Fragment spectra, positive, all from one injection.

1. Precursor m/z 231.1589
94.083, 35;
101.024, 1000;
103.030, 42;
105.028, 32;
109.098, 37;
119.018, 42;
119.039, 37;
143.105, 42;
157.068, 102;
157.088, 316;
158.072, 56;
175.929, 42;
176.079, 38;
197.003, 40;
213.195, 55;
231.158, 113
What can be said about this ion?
Likely Dibutyl succinate, CCCCOC(=O)CCC(=O)OCCCC (C12H22O4, [M+H]+). Likely class: Fatty Acyls. This scan alone may not settle the call. Confidence 0.78. Elutes at 5.7 min.
Peak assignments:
- m/z 101.024 C4H5O3+
- m/z 143.105 C8H15O2+
- m/z 157.088 C8H13O3+ from *C(=O)CCC(=O)OCCCC
- m/z 231.158 C12H23O4+ (precursor)
Ranked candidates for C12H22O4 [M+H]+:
- Dibutyl succinate, CCCCOC(=O)CCC(=O)OCCCC, p=0.78
- none of these, p=0.22

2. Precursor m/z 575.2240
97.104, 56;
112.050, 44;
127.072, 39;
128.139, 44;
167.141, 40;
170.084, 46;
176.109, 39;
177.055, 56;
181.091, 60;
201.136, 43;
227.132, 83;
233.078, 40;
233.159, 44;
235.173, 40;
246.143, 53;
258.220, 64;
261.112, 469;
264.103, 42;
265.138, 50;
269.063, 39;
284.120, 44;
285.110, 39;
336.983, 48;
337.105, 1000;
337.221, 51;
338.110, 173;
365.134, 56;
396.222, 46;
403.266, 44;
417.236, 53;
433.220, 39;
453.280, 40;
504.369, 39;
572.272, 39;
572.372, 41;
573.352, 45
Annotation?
Likely formula C31H36O9 ([M+Na]+, ion C31H36NaO9+). This scan alone may not settle the call. Confidence 0.74. Elutes at 5.7 min.
Peak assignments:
- m/z 177.055 C10H9O3+
- m/z 265.138 C13H22NaO4+
- m/z 403.266 C28H35O2+

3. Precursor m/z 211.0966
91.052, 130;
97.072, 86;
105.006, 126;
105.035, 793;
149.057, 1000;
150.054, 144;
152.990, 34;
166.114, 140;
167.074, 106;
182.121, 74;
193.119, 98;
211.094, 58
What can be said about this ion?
Composition C11H15O4+; not identified further. This scan alone may not settle the call. Much of the strong signal is not assigned to this ion. Elutes at 5.7 min.

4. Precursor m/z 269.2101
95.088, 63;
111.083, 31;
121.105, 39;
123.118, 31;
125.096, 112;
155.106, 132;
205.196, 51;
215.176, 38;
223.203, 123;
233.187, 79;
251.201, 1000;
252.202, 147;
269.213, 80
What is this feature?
Composition C16H29O3+; not identified further. This scan alone may not settle the call. Confidence 0.94. Elutes at 5.7 min.
Peak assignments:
- m/z 125.096 C8H13O+
- m/z 155.106 C9H15O2+
- m/z 205.196 C15H25+
- m/z 251.201 C16H27O2+
- m/z 269.213 C16H29O3+ (precursor)
Ranked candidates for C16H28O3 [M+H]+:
- NP45, CC1(C)CCCC2(C)C1CCC(C)(O)C2CC(=O)O, p=0.11
- none of these, p=0.89

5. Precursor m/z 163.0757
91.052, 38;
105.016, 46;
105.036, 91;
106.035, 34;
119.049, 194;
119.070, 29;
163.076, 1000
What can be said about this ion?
Composition C10H11O2+; not identified further. This scan alone may not settle the call. Elutes at 5.8 min.

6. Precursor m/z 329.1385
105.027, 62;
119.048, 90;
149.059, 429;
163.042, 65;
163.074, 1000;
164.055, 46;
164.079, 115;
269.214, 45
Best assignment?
Tentative composition C19H21O5+. This scan alone may not settle the call. Confidence 0.82. Elutes at 5.7 min.
Peak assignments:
- m/z 119.048 C8H7O+
- m/z 149.059 C9H9O2+
- m/z 163.074 C10H11O2+

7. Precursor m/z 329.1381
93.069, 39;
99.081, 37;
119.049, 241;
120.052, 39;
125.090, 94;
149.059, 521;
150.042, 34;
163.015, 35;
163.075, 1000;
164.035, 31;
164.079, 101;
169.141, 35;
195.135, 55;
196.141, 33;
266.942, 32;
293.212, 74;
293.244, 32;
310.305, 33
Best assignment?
Likely formula C19H20O5 ([M+H]+, ion C19H21O5+). This scan alone may not settle the call. Confidence 0.77. Elutes at 5.8 min.
Peak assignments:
- m/z 119.049 C8H7O+
- m/z 149.059 C9H9O2+
- m/z 163.075 C10H11O2+

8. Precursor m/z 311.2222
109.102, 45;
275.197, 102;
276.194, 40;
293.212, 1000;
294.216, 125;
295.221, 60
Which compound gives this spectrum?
Likely formula C18H30O4 ([M+H]+, ion C18H31O4+). Confidence 0.87. Elutes at 5.7 min.
Peak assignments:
- m/z 109.102 C8H13+
- m/z 293.212 C18H29O3+
Ranked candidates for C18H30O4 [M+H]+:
- Plymuthipyranone B, CCCCCCCCCC1CC(=O)C(=C(O)CCC)C(=O)O1, p=0.06
- 5-hydroxy-2-(1-hydroxydodecylidene)cyclohexane-1,3-dione, CCCCCCCCCCCC(O)=C1C(=O)CC(O)CC1=O, p=0.03
- none of these, p=0.91

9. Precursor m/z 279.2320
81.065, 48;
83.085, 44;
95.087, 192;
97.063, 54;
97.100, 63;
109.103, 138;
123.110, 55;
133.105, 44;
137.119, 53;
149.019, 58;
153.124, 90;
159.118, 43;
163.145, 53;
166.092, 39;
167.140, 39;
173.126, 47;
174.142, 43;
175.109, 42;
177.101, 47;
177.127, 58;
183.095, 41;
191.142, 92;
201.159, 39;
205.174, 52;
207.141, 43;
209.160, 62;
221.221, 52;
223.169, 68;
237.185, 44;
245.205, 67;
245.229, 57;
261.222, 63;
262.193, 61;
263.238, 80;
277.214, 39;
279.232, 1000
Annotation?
Tentative composition C18H31O2+. Elutes at 5.7 min.

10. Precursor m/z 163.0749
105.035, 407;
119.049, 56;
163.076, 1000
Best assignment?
Composition C10H11O2+; not identified further. This scan alone may not settle the call. Confidence 0.98. Elutes at 5.8 min.
Peak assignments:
- m/z 105.035 C7H5O+
- m/z 119.049 C8H7O+
- m/z 163.076 C10H11O2+ (precursor)
Ranked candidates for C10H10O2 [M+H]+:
- Benzoylacetone, CC(=O)CC(=O)c1ccccc1, p=0.07
- Spiro[bicyclo[4.2.0]octa-1,3,5-triene-7,2'-[1,3]dioxolane], c1ccc2c(c1)CC21OCCO1, p=0.06
- Allyl benzoate, C=CCOC(=O)c1ccccc1, p=0.04
- none of these, p=0.83

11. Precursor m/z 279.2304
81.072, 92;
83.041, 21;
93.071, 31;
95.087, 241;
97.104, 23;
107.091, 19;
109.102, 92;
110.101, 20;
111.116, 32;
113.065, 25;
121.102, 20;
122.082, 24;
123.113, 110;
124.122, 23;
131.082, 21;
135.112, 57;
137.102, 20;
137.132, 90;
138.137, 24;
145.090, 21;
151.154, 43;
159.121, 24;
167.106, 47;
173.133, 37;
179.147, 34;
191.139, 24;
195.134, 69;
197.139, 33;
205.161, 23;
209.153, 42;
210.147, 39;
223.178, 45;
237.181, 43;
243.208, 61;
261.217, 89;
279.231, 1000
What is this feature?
Composition C18H31O2+; not identified further. This scan alone may not settle the call. Elutes at 5.7 min.

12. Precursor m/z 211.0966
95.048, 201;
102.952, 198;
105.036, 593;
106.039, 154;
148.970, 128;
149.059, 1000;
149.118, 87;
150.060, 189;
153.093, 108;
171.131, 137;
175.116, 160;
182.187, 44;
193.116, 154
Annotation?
Composition C11H15O4+; not identified further. This scan alone may not settle the call. Much of the strong signal is not assigned to this ion. Elutes at 5.7 min.

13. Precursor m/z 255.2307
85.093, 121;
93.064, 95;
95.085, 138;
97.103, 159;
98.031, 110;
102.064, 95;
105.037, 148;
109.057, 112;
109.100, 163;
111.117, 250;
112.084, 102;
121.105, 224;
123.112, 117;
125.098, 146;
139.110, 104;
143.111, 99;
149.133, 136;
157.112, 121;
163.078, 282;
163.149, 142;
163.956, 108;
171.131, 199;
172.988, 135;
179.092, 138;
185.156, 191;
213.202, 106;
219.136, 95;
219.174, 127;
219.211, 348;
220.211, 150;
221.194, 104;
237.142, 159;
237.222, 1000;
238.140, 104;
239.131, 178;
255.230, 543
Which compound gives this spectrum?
Composition C16H31O2+; not identified further. Much of the strong signal is not assigned to this ion. Elutes at 5.7 min.

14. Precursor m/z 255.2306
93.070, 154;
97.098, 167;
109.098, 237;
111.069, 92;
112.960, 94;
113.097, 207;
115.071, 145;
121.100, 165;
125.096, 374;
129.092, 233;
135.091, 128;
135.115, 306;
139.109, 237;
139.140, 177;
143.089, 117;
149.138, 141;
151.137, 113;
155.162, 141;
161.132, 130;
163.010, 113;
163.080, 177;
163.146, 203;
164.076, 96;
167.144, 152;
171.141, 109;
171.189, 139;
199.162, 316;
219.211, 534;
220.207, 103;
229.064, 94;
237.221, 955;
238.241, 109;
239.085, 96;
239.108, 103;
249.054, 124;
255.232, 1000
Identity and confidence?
Composition C16H31O2+; not identified further. Elutes at 5.7 min.

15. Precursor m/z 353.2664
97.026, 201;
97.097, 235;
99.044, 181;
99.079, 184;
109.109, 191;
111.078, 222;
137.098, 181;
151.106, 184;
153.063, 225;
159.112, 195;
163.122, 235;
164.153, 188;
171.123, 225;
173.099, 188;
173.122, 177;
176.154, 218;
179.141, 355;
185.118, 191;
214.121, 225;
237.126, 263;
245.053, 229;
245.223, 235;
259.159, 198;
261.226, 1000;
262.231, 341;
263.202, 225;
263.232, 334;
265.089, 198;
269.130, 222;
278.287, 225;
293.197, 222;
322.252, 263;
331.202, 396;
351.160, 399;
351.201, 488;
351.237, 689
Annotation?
Composition C21H37O4+; not identified further. This scan alone may not settle the call. Much of the strong signal is not assigned to this ion. Elutes at 5.7 min.

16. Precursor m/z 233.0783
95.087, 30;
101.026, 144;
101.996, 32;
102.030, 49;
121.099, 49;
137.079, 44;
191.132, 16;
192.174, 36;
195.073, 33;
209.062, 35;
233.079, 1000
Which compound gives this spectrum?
Tentative composition C11H14NaO4+. This ion alone may not settle the call. Elutes at 5.7 min.

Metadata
Source: Homo sapiens
Acquired on: maXis
Study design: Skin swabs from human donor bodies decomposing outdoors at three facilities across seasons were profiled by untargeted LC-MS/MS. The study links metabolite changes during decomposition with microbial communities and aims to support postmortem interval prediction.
Extract: 80% methanol
Clinical group: deceased
Method: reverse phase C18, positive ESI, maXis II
Treatment: decomposition of donor body outdoors
Material: skin swab
Dataset: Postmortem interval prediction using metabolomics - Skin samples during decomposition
